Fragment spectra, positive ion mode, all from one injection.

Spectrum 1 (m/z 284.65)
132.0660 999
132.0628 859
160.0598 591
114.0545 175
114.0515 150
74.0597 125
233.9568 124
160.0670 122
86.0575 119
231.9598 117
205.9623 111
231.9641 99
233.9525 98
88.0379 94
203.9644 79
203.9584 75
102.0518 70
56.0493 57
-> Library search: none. No formula scored well. Low-mass fragments fit 74.0597 C3H8NO+, 56.0493 C3H6N+. Observed at 10.2 min.

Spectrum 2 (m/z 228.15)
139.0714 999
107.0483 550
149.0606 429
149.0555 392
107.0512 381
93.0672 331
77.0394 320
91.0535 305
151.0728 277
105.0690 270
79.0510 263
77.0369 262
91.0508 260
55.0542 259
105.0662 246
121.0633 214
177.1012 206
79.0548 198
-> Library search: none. No formula scored well. Low-mass fragments fit 55.0542 C4H7+. Observed at 10.2 min.

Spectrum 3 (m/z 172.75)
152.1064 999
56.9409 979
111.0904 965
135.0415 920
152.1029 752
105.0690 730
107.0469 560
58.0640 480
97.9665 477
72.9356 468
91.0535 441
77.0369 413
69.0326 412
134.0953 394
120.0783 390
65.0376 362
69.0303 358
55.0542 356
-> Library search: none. No formula scored well. Observed at 10.2 min.

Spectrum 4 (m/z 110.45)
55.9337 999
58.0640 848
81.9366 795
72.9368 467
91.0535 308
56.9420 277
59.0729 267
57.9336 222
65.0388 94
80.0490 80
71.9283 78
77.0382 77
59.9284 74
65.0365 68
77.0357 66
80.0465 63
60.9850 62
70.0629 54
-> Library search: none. No formula scored well. Observed at 10.2 min.

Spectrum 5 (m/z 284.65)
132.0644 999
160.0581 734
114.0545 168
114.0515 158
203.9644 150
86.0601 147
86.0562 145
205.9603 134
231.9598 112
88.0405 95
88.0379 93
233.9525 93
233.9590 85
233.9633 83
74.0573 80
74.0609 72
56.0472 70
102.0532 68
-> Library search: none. No formula scored well. Observed at 10.2 min.

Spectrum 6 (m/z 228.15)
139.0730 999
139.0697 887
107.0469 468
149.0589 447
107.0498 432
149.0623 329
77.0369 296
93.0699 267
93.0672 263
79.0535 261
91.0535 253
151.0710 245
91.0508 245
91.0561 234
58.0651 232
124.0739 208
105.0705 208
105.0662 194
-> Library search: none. No formula scored well. Low-mass fragments fit 93.0699 C7H9+, 58.0651 C3H8N+. Observed at 10.2 min.

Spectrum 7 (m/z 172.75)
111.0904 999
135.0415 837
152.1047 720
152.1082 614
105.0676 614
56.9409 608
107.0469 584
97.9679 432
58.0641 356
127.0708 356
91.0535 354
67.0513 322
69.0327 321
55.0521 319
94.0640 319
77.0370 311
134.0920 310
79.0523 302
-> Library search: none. No formula scored well. Observed at 10.2 min.

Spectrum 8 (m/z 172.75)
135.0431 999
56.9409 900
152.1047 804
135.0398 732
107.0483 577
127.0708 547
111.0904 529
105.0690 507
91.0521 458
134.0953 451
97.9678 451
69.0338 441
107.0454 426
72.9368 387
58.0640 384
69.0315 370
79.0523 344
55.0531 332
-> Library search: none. No formula scored well. Observed at 10.2 min.

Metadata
Species named by the depositors: Water
Material: drinking water passive sampler extract
Method: in-house method, reversed-phase LC-HRMS
Tags: Network
MassIVE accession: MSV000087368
